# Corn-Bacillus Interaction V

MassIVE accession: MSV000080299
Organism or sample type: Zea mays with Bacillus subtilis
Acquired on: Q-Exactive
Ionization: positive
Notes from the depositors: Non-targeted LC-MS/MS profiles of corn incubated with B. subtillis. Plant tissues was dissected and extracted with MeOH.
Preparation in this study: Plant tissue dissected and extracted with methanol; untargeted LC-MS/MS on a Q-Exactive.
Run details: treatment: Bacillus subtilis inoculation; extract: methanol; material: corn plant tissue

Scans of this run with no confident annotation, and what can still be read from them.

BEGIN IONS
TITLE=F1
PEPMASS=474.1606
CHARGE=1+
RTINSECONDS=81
81.0342 3
85.0294 15 C4H5O2+
97.0295 11
109.0285 9 C6H5O2+
127.0391 12 C6H7O3+
134.0616 4
140.0700 3
145.0497 12 C6H9O4+
149.0614 2
162.0551 100 C9H8NO2+
163.0586 13
190.0499 37 C10H8NO3+
191.0557 4
208.0605 35 C10H10NO4+
209.0300 10 C6H9O8+
209.0676 4
277.1325 2
286.0043 3
295.0716 5
316.0878 3
334.0974 5 C9H20NO12+ loss of C11H8
430.0484 2
END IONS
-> Tentative composition C20H28NO12+. (p = 0.66)

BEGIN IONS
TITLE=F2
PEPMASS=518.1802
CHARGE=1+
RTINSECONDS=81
76.0218 41 C2H6NS+
84.0454 6 C4H6NO+
116.0178 5
121.0663 6
130.0499 10 C5H8NO3+
140.0685 7
144.0114 9 C5H6NO2S+
149.0599 30 C9H9O2+
150.0650 4
162.0220 55 C5H8NO3S+
167.0704 86 C9H11O3+
168.0736 7
179.0486 93
180.0521 9
181.0860 64 C10H13O3+
182.0895 9
211.0967 100 C11H15O4+
212.1003 11
233.0589 27
308.0905 72
309.0935 10
447.3565 5
END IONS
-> Ion C21H32N3O10S+, likely [M+H]+ of C21H31N3O10S; structure open. (p = 0.88).
Possible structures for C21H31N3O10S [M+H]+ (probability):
- COc1cc(C(CCO)SCC(NC(=O)CCC(N)C(=O)O)C(=O)NCC(=O)O)cc(OC)c1O (in silico) 0.22
- something else 0.78

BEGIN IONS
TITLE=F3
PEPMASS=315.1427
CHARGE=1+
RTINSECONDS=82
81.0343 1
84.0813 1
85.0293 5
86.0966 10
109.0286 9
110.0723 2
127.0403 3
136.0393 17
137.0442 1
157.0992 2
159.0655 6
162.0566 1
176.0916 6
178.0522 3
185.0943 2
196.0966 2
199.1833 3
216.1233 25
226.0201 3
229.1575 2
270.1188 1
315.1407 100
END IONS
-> Small ions: 109.0286 C6H5O2+, 86.0966 C5H12N+, 85.0293 C4H5O2+. Often a marker: 86.0966 (leucine or isoleucine immonium); isomers are possible.

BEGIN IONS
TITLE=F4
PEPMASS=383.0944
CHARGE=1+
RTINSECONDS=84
85.0293 14 C4H5O2+
97.0291 6 C5H5O2+
129.0555 5 C6H9O3+
136.0762 10
140.0693 7
167.1088 7
176.0369 5
185.0423 100 C6H10NaO5+ loss of C9H10O5
185.1193 8
186.0471 8
219.0218 8
221.0423 50 C9H10NaO5+ loss of C6H10O5
222.0473 8
223.0970 6 C12H15O4+ loss of C3H5NaO6
225.1234 7
237.0313 19
251.1028 32
304.1300 5
339.1638 30
353.1839 5
354.0544 6
365.1829 12
END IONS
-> Tentative composition C15H20NaO10+. (p = 0.65)

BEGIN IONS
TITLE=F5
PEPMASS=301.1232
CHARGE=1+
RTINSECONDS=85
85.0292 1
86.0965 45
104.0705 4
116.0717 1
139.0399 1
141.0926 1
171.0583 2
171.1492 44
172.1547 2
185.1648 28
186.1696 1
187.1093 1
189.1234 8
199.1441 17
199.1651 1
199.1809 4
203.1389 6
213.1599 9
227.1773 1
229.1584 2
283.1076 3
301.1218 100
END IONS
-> Small ions: 104.0705 C4H10NO2+, 86.0965 C5H12N+. Often a marker: 86.0965 (leucine or isoleucine immonium); isomers are possible.

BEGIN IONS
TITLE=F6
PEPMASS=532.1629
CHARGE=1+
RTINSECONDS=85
76.0218 10
85.0285 13 C4H5O2+
109.0297 7
127.0403 7
146.0603 17 C9H8NO+
159.1019 10 C8H15O3+
162.0229 16
162.0550 100 C9H8NO2+
163.0585 11
174.0576 8
179.0512 21
183.0655 16 C9H11O4+
190.0499 42 C10H8NO3+
191.0560 7
192.0656 11 C10H10NO3+
208.0606 80 C10H10NO4+
209.0671 9
225.0762 20 C11H13O5+
233.0631 7
308.0906 13 C15H16O7+•
336.1151 5 C9H22NO12+ loss of C13H8O2
370.1192 9
END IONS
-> Ion C22H30NO14+, likely [M+H]+ of C22H29NO14; structure open. (p = 0.78)

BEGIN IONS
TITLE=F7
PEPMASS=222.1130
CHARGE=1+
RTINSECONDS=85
87.0441 14 C4H7O2+ loss of C8H9NO
91.0542 12 C7H7+ loss of C5H9NO3
103.0390 37 C4H7O3+ loss of C8H9N
103.0754 97 C5H11O2+ loss of C7H5NO
113.9641 11
119.0493 41 C8H7O+ loss of C4H9NO2
120.0809 13 C8H10N+ loss of C4H6O3
121.0662 8
135.0442 13 C8H7O2+ loss of C4H9NO
155.9748 30
156.9848 9
159.9713 9
162.0551 13 C9H8NO2+ loss of C3H8O
163.0392 35 C9H7O3+ loss of C3H9N
163.0774 9
165.0565 11
176.9815 12
177.9565 17
178.1227 39 C11H16NO+ loss of CO2
199.9993 10
200.9721 24
222.1126 100 C12H16NO3+ (precursor)
END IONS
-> Tentative composition C12H16NO3+. (p = 0.81)

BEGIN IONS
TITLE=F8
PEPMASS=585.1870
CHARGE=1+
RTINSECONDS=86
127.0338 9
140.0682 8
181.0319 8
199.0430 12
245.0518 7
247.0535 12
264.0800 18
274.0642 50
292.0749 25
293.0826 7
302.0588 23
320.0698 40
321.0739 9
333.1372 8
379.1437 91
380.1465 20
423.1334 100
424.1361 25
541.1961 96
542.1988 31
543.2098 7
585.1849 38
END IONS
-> Precursor loses CO2 to 541.1961, C6H10O5 to 423.1334.

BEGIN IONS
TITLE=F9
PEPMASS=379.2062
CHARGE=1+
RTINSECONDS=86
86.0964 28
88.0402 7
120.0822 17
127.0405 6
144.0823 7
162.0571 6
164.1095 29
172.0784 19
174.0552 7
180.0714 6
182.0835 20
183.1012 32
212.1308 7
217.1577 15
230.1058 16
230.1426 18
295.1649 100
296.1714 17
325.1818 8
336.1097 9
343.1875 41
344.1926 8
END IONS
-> Small ions: 88.0402 C3H6NO2+, 86.0964 C5H12N+. Often a marker: 86.0964 (leucine or isoleucine immonium); isomers are possible.

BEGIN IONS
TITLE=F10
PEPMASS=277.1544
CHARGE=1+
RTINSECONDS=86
86.0965 4
87.0441 4
87.0997 1
97.0285 2
102.0372 3
131.0637 2
132.0443 11 C8H6NO+ loss of C7H15NO2
146.0601 12 C9H8NO+ loss of C6H13NO2
149.0744 12
162.0762 2
163.0800 1
190.0863 33 C11H12NO2+ loss of C4H9NO
191.0897 5
218.0814 100 C12H12NO3+ loss of C3H9N
219.0847 15
220.0873 1
261.1266 4
277.1543 58 C15H21N2O3+ (precursor)
END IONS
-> Tentative composition C15H21N2O3+. (p = 0.81).
Possible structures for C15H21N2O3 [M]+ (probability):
- C[N+](C)(C)CCOC(=O)CC1C(=O)Nc2ccccc21 (in silico) 0.13
- something else 0.87

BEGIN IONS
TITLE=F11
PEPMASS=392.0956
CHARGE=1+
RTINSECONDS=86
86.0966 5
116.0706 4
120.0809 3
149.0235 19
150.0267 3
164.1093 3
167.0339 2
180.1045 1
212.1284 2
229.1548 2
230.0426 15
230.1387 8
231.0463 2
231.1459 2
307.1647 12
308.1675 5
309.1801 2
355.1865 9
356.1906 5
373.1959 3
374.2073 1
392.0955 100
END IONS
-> Ion formula C16H19NNaO9+; adduct and structure open. Another ion of the same compound would help confirm this.

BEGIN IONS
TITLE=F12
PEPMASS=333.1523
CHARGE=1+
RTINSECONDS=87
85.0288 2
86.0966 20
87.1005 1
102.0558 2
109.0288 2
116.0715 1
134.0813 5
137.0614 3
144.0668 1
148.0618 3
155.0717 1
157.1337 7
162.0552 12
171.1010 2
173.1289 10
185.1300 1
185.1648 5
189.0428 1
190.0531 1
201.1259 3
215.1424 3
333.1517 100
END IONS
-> Small ions: 134.0813 C5H12NO3+, 116.0715 C5H10NO2+, 109.0288 C6H5O2+, 102.0558 C4H8NO2+, 86.0966 C5H12N+, 85.0288 C4H5O2+. Often a marker: 86.0966 (leucine or isoleucine immonium); isomers are possible.

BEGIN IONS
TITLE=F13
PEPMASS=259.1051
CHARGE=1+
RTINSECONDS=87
83.0498 2 C5H7O+ loss of C7H9N2NaO2
84.0816 3 C5H10N+ loss of C7H6NNaO3
84.9604 2
86.0968 9 C5H12N+ loss of C7H4NNaO3
88.0222 4
97.0295 2
98.0611 5 C5H8NO+ loss of C7H8NNaO2
102.0558 3 C4H8NO2+ loss of C8H8NNaO
107.0503 10
112.0879 2
114.0927 6
120.0655 10 C4H10NO3+ loss of C8H6NNa
132.0490 5
136.0758 26 C8H10NO+ loss of C4H6NNaO2
142.0880 5
147.0458 5
155.0836 4
159.0601 3
233.1324 2
237.9118 7
243.1182 2
259.1051 100 C12H16N2NaO3+ (precursor)
END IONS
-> Ion C12H16N2NaO3+, likely [M+Na]+ of C12H16N2O3; structure open. Likely class: Carboxylic acids and derivatives. Another ion of the same compound would help confirm this. (p = 0.89)

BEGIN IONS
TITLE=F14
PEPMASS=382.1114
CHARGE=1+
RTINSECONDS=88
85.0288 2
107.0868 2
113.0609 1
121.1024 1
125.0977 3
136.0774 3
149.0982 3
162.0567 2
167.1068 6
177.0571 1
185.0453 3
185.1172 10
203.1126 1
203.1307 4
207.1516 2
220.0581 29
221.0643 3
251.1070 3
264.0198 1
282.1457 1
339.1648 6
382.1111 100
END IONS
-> Precursor loses C6H10O5 to 220.0581. Small ions: 85.0288 C4H5O2+.

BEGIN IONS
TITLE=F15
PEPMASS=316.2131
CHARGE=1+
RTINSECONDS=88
81.0707 6 C6H9+
85.0657 6 C5H9O+
86.0965 17 C5H12N+
102.0924 6
109.0285 7 C6H5O2+
110.0726 6
116.0706 7 C5H10NO2+
123.1168 10 C9H15+ loss of C7H15NO5
134.0827 6
143.1179 9
144.0676 6
155.0680 29
157.0994 11
157.1358 6
159.0652 25 C7H11O4+ loss of C9H19NO
176.0917 24 C7H14NO4+ loss of C9H16O
185.0419 23
203.0525 13
216.1233 97 C10H18NO4+ loss of C6H12O
217.1268 12
229.1545 10
316.2113 100 C16H30NO5+ (precursor)
END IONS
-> Ion C16H30NO5+, likely [M+H]+ of C16H29NO5; structure open. (p = 0.75).
Possible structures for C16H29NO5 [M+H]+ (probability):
- COC(=O)CCC(=O)OCCN1C(C)(C)CC(O)CC1(C)C 0.38
- C=C(CC(=O)OC)OOCCN1C(C)(C)CC(O)CC1(C)C 0.10
- something else 0.52
